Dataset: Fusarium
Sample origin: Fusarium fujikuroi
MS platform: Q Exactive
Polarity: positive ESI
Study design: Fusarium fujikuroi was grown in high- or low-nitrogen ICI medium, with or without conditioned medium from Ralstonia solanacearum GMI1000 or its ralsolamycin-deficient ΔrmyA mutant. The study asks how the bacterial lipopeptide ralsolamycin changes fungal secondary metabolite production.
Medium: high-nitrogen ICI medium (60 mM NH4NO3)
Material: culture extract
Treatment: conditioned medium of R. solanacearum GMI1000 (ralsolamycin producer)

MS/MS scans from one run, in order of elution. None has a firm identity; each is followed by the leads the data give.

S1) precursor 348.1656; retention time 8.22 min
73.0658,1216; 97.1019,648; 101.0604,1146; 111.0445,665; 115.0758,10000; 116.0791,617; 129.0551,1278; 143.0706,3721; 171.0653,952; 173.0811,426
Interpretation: Tentative composition C15H26NO8+. (p = 0.53).
Fragment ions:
  m/z 173.0811 C8H13O4+ loss of C7H13NO4
  m/z 171.0653 C8H11O4+ loss of C7H15NO4
  m/z 129.0551 C6H9O3+
  m/z 115.0758 C6H11O2+
  m/z 111.0445 C6H7O2+
  m/z 101.0604 C5H9O2+
  m/z 97.1019 C7H13+
  m/z 73.0658 C4H9O+

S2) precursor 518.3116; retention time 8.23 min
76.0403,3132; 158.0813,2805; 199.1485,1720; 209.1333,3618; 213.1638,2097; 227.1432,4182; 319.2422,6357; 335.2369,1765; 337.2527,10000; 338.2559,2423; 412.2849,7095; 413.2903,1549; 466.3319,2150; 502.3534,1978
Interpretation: Candidate ion formulas, none certain: C29H44NO7+ (75% of fragment height). If C29H44NO7+: fragments: 412.2849 C26H38NO3+, 337.2527 C24H33O+, 335.2369 C24H31O+, 319.2422 C24H31+, 227.1432 C16H19O+, 213.1638 C16H21+, 209.1333 C16H17+, 199.1485 C15H19+, 158.0813 C7H12NO3+.

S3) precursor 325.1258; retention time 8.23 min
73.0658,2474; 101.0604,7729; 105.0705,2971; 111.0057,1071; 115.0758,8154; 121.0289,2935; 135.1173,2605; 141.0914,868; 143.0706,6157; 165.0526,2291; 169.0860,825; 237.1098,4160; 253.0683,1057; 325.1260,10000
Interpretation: Likely formula C14H22O7 ([M+Na]+, ion C14H22NaO7+). (p = 0.89).
Fragment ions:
  m/z 325.1260 C14H22NaO7+ precursor
  m/z 253.0683 C10H14NaO6+ loss of C4H8O
  m/z 237.1098 C11H18NaO4+ loss of C3H4O3
  m/z 169.0860 C9H13O3+ loss of C5H9NaO4
  m/z 165.0526 C7H10NaO3+ loss of C7H12O4
  m/z 141.0914 C8H13O2+ loss of C6H9NaO5
  m/z 135.1173 C10H15+ loss of C4H7NaO7
  m/z 121.0289 C7H5O2+
  m/z 115.0758 C6H11O2+
  m/z 111.0057 C3H4NaO3+
  m/z 105.0705 C8H9+
  m/z 101.0604 C5H9O2+
  m/z 73.0658 C4H9O+

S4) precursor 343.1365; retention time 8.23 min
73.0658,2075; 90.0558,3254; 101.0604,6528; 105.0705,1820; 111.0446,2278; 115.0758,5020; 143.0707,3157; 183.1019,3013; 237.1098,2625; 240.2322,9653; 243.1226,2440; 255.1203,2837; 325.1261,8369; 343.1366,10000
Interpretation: Low-mass fragments fit 115.0758 C6H11O2+, 111.0446 C6H7O2+, 105.0705 C8H9+, 101.0604 C5H9O2+, 90.0558 C3H8NO2+.

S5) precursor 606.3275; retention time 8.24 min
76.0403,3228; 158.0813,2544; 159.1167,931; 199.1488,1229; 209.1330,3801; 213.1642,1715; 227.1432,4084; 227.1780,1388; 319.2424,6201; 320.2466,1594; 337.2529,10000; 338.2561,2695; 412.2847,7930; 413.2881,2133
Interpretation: Tentative composition C32H48NO10+. (p = 0.55).
Fragment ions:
  m/z 412.2847 C26H38NO3+ loss of C6H10O7
  m/z 337.2529 C24H33O+
  m/z 319.2424 C24H31+
  m/z 227.1432 C16H19O+
  m/z 213.1642 C16H21+
  m/z 209.1330 C16H17+
  m/z 199.1488 C15H19+
  m/z 159.1167 C12H15+
  m/z 158.0813 C7H12NO3+
  m/z 76.0403 C2H6NO2+

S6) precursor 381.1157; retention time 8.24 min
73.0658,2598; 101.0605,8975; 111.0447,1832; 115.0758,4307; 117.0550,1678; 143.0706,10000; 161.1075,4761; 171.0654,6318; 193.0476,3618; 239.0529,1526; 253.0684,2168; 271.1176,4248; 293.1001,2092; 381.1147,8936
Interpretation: Candidate ion formulas, none certain: C16H22NaO9+ (82% of fragment height); C14H17N6O7+ (86% of fragment height). Low-mass fragments fit 161.1075 C10H13N2+, 117.0550 C5H9O3+, 115.0758 C6H11O2+, 111.0447 C6H7O2+, 101.0605 C5H9O2+.

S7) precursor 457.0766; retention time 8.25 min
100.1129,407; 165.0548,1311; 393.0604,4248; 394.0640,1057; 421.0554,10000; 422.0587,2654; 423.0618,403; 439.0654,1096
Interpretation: Tentative composition C22H17O11+. (p = 0.63).
Fragment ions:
  m/z 421.0554 C22H13O9+ loss of 2 H2O
  m/z 393.0604 C21H13O8+ loss of CH2O2 + H2O
  m/z 165.0548 C9H9O3+

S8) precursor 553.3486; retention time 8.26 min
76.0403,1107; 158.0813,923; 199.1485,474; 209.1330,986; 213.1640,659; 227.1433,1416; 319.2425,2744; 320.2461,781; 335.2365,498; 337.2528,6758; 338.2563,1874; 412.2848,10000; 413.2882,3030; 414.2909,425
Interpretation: Tentative composition C29H49N2O8+.

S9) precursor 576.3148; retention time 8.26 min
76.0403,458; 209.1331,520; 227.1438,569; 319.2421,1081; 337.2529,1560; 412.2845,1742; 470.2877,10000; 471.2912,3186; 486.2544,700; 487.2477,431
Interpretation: Tentative composition C29H47NNaO9+. This ion alone may not settle the call. (p = 0.68).
Fragment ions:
  m/z 470.2877 C26H41NNaO5+ loss of C3H6O4
  m/z 337.2529 C24H33O+
  m/z 227.1438 C16H19O+
  m/z 209.1331 C16H17+
  m/z 76.0403 C2H6NO2+

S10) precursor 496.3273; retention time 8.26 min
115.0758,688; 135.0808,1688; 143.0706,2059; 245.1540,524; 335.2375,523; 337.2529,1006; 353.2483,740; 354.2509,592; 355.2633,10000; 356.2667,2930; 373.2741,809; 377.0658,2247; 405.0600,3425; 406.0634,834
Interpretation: Likely formula C27H42O7 ([M+NH4]+, ion C27H46NO7+). A better scan would help confirm this. (p = 0.90).
Fragment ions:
  m/z 373.2741 C24H37O3+ loss of C3H9NO4
  m/z 355.2633 C24H35O2+ loss of C3H11NO5
  m/z 354.2509 C16H36NO7+ loss of C11H10
  m/z 353.2483 C24H33O2+ loss of C3H13NO5
  m/z 337.2529 C24H33O+ loss of C3H13NO6
  m/z 335.2375 C24H31O+ loss of C3H15NO6
  m/z 245.1540 C16H21O2+
  m/z 135.0808 C9H11O+
  m/z 115.0758 C6H11O2+

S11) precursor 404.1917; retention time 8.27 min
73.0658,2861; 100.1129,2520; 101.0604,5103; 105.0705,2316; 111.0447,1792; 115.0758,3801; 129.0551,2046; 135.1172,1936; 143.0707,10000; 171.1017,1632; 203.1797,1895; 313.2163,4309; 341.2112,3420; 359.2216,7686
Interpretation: Low-mass fragments fit 135.1172 C10H15+, 129.0551 C6H9O3+, 115.0758 C6H11O2+, 111.0447 C6H7O2+, 105.0705 C8H9+, 101.0604 C5H9O2+, 100.1129 C6H14N+.

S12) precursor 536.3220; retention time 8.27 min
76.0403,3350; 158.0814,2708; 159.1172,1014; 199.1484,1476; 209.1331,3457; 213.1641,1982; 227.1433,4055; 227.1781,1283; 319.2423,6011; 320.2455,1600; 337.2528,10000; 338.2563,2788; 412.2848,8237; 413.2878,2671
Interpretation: Low-mass fragments fit 159.1172 C12H15+.

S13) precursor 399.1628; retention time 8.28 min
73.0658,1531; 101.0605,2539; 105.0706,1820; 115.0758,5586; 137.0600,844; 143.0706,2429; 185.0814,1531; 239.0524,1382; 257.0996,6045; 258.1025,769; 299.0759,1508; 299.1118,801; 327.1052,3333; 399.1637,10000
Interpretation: Candidate ion formulas, none certain: C17H28NaO9+ (82% of fragment height). Low-mass fragments fit 115.0758 C6H11O2+, 105.0706 C8H9+, 101.0605 C5H9O2+.

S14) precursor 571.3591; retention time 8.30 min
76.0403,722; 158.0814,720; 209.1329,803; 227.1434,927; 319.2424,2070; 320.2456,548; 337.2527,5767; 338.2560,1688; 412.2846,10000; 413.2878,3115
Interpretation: Tentative composition C29H51N2O9+.

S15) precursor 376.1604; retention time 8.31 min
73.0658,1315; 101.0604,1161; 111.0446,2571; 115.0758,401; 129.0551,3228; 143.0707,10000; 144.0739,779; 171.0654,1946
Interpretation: Candidate ion formulas, none certain: C16H26NO9+ (74% of fragment height). The first would be C16H22O9 as [M+NH4]+. If C16H26NO9+: fragments: 171.0654 C8H11O4+, 129.0551 C6H9O3+, 115.0758 C6H11O2+, 111.0446 C6H7O2+, 101.0604 C5H9O2+, 73.0658 C4H9O+.
